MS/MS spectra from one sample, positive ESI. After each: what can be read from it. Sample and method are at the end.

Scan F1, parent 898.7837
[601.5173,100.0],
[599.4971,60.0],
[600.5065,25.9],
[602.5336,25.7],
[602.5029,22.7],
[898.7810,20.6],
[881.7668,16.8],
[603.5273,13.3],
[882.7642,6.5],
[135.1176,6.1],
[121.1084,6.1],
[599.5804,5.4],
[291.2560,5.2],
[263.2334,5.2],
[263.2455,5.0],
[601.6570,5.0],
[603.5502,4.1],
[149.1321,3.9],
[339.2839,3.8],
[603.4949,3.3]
The ion is C57H104NO6+. A better scan would help confirm this. Eluted at 496 s. Energy setting: 20.

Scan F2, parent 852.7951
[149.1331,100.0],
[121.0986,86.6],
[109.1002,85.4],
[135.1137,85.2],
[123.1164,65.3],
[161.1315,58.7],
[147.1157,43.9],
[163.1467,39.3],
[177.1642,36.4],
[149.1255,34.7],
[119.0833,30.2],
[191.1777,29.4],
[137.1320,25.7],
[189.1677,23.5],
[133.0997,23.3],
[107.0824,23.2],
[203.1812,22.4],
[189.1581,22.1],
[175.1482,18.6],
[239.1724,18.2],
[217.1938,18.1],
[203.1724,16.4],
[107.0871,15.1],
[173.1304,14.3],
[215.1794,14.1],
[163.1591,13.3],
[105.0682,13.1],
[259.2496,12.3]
By mass alone: 149.1331 C11H17+, 137.1320 C10H17+, 123.1164 C9H15+. Eluted at 486 s. Energy setting: 20.

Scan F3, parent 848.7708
[575.5049,100.0] "C37H67O4+",
[576.5074,60.2] "C37H68O4+•",
[551.4965,41.8],
[552.5180,13.3],
[552.4960,10.9] "C34H66NO4+",
[551.5270,9.0],
[263.2408,8.4],
[577.4942,7.3],
[848.7627,5.6] "C53H102NO6+ (precursor)",
[109.0987,5.6],
[109.1065,5.5],
[577.5306,5.0],
[553.4971,4.0],
[549.5005,3.3]
C53H102NO6+; most likely C53H98O6 as [M+NH4]+. No structure assigned. Likely class: Glycerolipids. A better scan would help confirm this. Estimated probability 0.91. Eluted at 508 s. Energy setting: 20.

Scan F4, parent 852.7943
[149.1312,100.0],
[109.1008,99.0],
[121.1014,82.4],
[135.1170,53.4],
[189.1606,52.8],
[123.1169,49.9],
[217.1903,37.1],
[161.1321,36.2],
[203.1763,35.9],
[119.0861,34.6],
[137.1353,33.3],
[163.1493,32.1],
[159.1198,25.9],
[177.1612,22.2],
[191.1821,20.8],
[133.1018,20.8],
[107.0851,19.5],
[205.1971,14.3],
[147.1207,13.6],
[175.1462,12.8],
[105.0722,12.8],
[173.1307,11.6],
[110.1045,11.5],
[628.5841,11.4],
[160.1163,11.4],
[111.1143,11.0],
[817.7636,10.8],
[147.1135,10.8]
By mass alone: 161.1321 C12H17+, 135.1170 C10H15+, 133.1018 C10H13+, 123.1169 C9H15+, 121.1014 C9H13+, 119.0861 C9H11+, 109.1008 C8H13+, 107.0851 C8H11+. Eluted at 485 s. Energy setting: 20.

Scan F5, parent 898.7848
[601.5182,100.0] "C39H69O4+",
[599.5019,32.2] "C39H67O4+",
[602.5129,25.4] "C38H68NO4+",
[898.7896,14.0] "C57H104NO6+ (precursor)",
[600.4929,12.7],
[600.5208,10.7] "C35H70NO6+",
[107.0917,9.4],
[263.2376,6.1] "C18H31O+",
[603.5360,5.3] "C39H71O4+",
[881.7406,4.3],
[123.1174,3.7],
[109.0989,3.5],
[882.7418,3.5],
[245.2294,3.4]
The ion is C57H104NO6+. Likely class: Glycerolipids. A better scan would help confirm this. Estimated probability 0.97. Eluted at 497 s. Energy setting: 20.

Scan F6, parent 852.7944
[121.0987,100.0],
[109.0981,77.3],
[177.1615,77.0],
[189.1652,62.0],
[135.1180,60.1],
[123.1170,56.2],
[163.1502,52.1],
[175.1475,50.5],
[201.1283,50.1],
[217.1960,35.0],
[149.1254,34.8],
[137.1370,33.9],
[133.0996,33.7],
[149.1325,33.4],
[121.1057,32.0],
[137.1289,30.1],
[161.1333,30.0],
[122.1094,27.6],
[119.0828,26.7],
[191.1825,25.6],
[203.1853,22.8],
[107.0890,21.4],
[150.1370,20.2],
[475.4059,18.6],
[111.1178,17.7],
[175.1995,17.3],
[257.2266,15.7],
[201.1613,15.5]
By mass alone: 161.1333 C12H17+, 149.1325 C11H17+, 123.1170 C9H15+, 111.1178 C8H15+. Eluted at 488 s. Energy setting: 20.

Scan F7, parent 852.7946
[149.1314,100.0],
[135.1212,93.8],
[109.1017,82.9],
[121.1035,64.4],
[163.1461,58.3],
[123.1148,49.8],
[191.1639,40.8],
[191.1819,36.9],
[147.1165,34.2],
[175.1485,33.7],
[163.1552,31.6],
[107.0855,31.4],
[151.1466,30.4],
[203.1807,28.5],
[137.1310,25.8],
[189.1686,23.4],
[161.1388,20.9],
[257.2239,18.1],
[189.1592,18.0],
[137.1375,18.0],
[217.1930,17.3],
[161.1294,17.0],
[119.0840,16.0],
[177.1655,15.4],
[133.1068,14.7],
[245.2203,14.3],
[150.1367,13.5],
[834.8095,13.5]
By mass alone: 163.1552 C6H19N4O+, 161.1388 C6H17N4O+, 147.1165 C11H15+, 109.1017 C8H13+, 107.0855 C8H11+. Eluted at 487 s. Energy setting: 20.

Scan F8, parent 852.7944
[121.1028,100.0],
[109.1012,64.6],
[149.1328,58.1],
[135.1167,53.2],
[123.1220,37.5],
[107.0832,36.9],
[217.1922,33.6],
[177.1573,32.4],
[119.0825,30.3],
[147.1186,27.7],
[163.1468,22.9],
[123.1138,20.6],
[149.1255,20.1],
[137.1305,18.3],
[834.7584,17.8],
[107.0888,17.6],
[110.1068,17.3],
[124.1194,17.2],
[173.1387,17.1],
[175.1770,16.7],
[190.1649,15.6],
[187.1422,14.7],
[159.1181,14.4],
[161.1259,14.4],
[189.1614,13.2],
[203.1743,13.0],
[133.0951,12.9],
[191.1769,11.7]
By mass alone: 173.1387 C7H17N4O+, 149.1328 C11H17+, 135.1167 C10H15+, 109.1012 C8H13+. Eluted at 488 s. Energy setting: 20.

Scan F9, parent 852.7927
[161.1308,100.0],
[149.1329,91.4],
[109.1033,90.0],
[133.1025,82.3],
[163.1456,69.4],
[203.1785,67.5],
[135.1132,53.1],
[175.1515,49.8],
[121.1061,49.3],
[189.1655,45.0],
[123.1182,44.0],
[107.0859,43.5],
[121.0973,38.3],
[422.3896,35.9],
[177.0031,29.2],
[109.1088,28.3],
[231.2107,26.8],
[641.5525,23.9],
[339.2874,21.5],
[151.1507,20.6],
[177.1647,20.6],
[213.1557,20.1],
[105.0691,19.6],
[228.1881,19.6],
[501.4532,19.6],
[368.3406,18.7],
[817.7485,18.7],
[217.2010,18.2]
By mass alone: 149.1329 C11H17+, 107.0859 C8H11+. Eluted at 489 s. Energy setting: 20.

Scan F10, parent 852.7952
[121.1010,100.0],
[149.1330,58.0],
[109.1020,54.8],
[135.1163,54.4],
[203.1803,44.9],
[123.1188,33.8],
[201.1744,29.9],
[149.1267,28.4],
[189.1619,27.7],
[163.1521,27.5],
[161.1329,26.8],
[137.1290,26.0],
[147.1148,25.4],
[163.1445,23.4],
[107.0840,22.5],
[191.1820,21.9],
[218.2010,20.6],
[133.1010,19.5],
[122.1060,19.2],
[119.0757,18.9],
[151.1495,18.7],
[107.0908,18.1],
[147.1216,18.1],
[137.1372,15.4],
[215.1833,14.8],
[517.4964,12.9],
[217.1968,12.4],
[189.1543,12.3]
By mass alone: 161.1329 C12H17+, 149.1330 C11H17+, 135.1163 C10H15+, 133.1010 C10H13+, 121.1010 C9H13+, 109.1020 C8H13+. Eluted at 487 s. Energy setting: 20.

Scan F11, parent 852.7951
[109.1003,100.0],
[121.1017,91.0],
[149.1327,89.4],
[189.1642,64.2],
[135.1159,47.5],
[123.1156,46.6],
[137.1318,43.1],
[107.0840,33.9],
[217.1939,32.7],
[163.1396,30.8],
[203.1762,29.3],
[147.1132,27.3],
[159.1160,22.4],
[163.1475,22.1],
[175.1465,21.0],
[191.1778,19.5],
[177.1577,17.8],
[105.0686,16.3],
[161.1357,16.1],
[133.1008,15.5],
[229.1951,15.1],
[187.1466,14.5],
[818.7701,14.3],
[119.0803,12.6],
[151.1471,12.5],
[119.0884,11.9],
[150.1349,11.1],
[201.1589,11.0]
By mass alone: 163.1475 C12H19+, 149.1327 C11H17+, 137.1318 C10H17+, 133.1008 C10H13+, 121.1017 C9H13+. Eluted at 486 s. Energy setting: 20.

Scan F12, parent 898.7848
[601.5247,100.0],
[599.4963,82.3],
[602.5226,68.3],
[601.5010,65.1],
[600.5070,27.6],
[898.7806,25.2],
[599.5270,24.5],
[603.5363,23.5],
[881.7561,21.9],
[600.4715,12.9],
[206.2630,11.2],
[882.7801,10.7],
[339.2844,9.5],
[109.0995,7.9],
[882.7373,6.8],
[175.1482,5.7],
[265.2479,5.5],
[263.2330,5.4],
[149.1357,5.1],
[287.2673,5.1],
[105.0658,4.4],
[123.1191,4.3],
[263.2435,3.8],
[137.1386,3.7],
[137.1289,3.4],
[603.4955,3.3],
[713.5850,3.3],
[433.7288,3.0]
The ion is C57H104NO6+. A better scan would help confirm this. Eluted at 498 s. Energy setting: 20.

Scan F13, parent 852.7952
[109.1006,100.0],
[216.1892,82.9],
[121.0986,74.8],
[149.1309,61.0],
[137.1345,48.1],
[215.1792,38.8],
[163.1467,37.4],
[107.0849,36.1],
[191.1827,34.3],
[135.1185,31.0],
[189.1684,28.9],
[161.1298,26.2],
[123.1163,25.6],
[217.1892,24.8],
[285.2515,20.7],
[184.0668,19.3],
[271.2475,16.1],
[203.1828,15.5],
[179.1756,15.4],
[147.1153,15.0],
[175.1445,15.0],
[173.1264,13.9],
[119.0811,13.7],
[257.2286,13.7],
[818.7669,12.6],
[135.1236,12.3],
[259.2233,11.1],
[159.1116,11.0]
By mass alone: 123.1163 C9H15+, 119.0811 C4H11N2O2+, 109.1006 C8H13+, 107.0849 C8H11+. Eluted at 487 s. Energy setting: 20.

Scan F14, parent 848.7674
[575.5021,100.0] "C37H67O4+",
[576.5082,56.0] "C37H68O4+•",
[551.5101,37.7],
[552.5062,17.8],
[848.7703,14.7] "C53H102NO6+ (precursor)",
[577.5084,10.8] "C36H67NO4+•",
[263.2347,4.5],
[561.5153,4.0],
[575.7417,3.8],
[577.5325,3.8],
[313.2637,3.6],
[147.1232,3.6],
[578.5113,3.6]
Best ion formula, uncertain: C53H102NO6+. Eluted at 510 s. Energy setting: 20.

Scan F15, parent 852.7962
[109.1016,100.0] "C8H13+",
[149.1324,96.7] "C11H17+",
[754.6905,87.6] "C46H92NO6+ (loss of C7H14)",
[121.0995,72.0],
[135.1164,60.0] "C10H15+",
[123.1174,43.3] "C9H15+",
[136.1205,40.9],
[107.0861,34.4] "C8H11+",
[137.1313,28.2],
[133.1001,26.1] "C10H13+",
[173.1424,23.0],
[163.1463,20.2],
[139.1449,20.0],
[203.1763,19.8],
[217.2030,19.1],
[205.2058,18.7],
[191.1766,18.0],
[259.2455,17.8],
[119.0907,16.5],
[161.1334,15.9] "C12H17+",
[164.1487,13.5],
[189.1598,13.5],
[151.1424,12.4],
[175.1494,12.0],
[257.2307,11.5],
[147.1220,11.1],
[247.2307,10.7] "C17H29N+•",
[516.4219,10.7]
Best ion formula, uncertain: C53H106NO6+. Estimated probability 0.59. Eluted at 488 s. Energy setting: 20.

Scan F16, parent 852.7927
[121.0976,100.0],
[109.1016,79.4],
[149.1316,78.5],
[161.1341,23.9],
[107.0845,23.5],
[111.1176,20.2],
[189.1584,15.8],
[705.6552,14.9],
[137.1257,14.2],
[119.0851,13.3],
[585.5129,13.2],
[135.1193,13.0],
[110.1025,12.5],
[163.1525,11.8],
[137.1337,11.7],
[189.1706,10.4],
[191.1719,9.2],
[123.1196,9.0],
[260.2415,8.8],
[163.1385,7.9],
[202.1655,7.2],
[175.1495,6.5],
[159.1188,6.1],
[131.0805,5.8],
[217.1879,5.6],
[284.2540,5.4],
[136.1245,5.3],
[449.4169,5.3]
By mass alone: 131.0805 C5H11N2O2+, 119.0851 C9H11+, 111.1176 C8H15+, 109.1016 C8H13+. Eluted at 489 s. Energy setting: 20.

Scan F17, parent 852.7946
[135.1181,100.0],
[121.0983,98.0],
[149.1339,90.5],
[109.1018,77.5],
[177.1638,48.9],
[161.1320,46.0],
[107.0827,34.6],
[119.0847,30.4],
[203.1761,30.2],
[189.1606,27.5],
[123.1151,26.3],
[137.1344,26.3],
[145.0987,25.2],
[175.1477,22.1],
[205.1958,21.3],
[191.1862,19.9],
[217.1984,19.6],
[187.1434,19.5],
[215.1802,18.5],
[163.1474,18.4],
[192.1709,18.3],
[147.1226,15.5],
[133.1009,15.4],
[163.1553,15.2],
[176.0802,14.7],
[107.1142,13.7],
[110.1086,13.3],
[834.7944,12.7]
By mass alone: 163.1553 C6H19N4O+, 161.1320 C12H17+, 133.1009 C10H13+, 109.1018 C8H13+. Eluted at 487 s. Energy setting: 20.

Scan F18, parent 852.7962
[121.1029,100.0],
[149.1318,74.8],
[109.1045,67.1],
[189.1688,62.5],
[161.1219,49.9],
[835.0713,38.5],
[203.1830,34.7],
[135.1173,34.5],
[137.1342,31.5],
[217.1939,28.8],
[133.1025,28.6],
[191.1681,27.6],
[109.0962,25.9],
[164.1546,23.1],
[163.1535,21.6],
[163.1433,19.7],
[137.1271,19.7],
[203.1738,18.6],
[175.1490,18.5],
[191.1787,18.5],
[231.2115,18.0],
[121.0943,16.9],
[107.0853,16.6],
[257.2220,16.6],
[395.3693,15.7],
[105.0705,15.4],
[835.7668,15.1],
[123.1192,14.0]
By mass alone: 163.1433 C7H19N2O2+, 149.1318 C11H17+, 135.1173 C10H15+, 107.0853 C8H11+, 105.0705 C8H9+. Eluted at 488 s. Energy setting: 20.

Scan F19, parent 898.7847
[601.5239,100.0],
[601.4958,75.6],
[602.5172,37.4] "C38H68NO4+",
[600.5054,33.0],
[603.5264,32.1],
[898.7761,27.0] "C57H104NO6+ (precursor)",
[599.5043,26.6] "C39H67O4+",
[599.4694,19.7] "C38H63O5+",
[188.1478,19.0],
[149.1319,15.7] "C11H17+",
[602.4853,15.6],
[881.7714,15.2],
[604.5295,12.1],
[243.2113,9.4] "C18H27+",
[161.1397,9.1],
[121.0968,8.5],
[318.2353,7.4],
[600.4592,7.2] "C37H62NO5+",
[882.7769,6.6],
[597.5047,6.0],
[597.4798,5.9],
[599.4487,5.7],
[133.1012,5.4] "C10H13+",
[883.7578,5.0],
[882.7391,4.9],
[263.2302,4.8],
[245.2239,4.7],
[147.1193,4.6]
The ion is C57H104NO6+. Likely class: Glycerolipids. A better scan would help confirm this. Estimated probability 0.97. Eluted at 500 s. Energy setting: 20.

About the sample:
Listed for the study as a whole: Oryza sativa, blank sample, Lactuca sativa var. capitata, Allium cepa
Mass spectrometer: Waters Xevo G2 Q-Tof
Sample metadata: organism: Zingiber officinale; tissue: leaf, stem
Title: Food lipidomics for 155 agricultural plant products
